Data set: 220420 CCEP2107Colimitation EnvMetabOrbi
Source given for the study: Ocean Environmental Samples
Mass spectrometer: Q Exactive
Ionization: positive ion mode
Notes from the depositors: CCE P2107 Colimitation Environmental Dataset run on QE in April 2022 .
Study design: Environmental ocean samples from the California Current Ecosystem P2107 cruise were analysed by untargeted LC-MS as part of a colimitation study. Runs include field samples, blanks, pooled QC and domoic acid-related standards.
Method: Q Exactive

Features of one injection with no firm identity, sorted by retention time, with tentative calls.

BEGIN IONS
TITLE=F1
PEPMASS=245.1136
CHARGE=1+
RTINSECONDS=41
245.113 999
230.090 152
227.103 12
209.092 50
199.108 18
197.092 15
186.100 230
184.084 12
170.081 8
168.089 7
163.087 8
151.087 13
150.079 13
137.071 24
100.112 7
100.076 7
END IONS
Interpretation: [M+H]+ of C10H16N2O5, probably Palythine, COC1=C(NCC(=O)O)CC(O)(CO)CC1=N.
Ranked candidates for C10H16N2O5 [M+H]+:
- Palythine, COC1=C(NCC(=O)O)CC(O)(CO)CC1=N 0.79
- not listed 0.21
Fragment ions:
- m/z 137.071 C7H9N2O+ loss of C3H8O4
- m/z 151.087 C8H11N2O+ loss of C2H6O4
- m/z 197.092 C9H13N2O3+ loss of CH4O2
- m/z 199.108 C9H15N2O3+ loss of CH2O2
- m/z 209.092 C10H13N2O3+ loss of 2 H2O
- m/z 227.103 C10H15N2O4+ loss of H2O
- m/z 230.090 C9H14N2O5+•
- m/z 245.113 precursor

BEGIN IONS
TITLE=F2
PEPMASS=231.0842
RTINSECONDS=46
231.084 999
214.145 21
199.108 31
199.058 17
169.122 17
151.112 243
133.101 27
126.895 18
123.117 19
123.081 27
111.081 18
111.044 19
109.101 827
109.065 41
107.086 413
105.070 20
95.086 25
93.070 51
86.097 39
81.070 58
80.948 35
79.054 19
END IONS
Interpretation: C8H16NaO6+; most likely C8H16O6 as [M+Na]+. No structure assigned. This scan alone may not settle the call.
Fragment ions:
- m/z 81.070 C6H9+ loss of C2H7NaO6
- m/z 93.070 C7H9+ loss of CH7NaO6
- m/z 109.065 C7H9O+ loss of CH7NaO5
- m/z 231.084 precursor

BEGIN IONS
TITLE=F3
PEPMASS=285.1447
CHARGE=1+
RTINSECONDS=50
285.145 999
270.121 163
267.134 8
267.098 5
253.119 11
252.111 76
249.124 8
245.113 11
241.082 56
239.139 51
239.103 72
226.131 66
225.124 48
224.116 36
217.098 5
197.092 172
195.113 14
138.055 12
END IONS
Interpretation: [M+H]+ of C13H20N2O5, probably Palythene, CC=CNC1=C(OC)C(=NCC(=O)O)CC(O)(CO)C1.
Ranked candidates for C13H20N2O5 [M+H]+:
- Palythene, CC=CNC1=C(OC)C(=NCC(=O)O)CC(O)(CO)C1 0.76
- not listed 0.24
Fragment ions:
- m/z 138.055 C7H8NO2+ loss of C6H13NO3
- m/z 195.113 C10H15N2O2+ loss of C3H6O3
- m/z 197.092 C9H13N2O3+ loss of C4H8O2
- m/z 224.116 C11H16N2O3+•
- m/z 225.124 C11H17N2O3+ from *N=C1CC(O)(CO)CC(NC=CC)=C1OC
- m/z 226.131 C11H18N2O3+•
- m/z 239.103 C11H15N2O4+ loss of C2H6O
- m/z 239.139 C12H19N2O3+ loss of CH2O2
- m/z 241.082 C10H13N2O5+ loss of C3H8
- m/z 245.113 C10H17N2O5+ loss of C3H4
- m/z 249.124 C13H17N2O3+ loss of 2 H2O
- m/z 252.111 C12H16N2O4+•
- m/z 253.119 C12H17N2O4+ loss of CH4O
- m/z 267.134 C13H19N2O4+ loss of H2O
- m/z 270.121 C12H18N2O5+•
- m/z 285.145 precursor
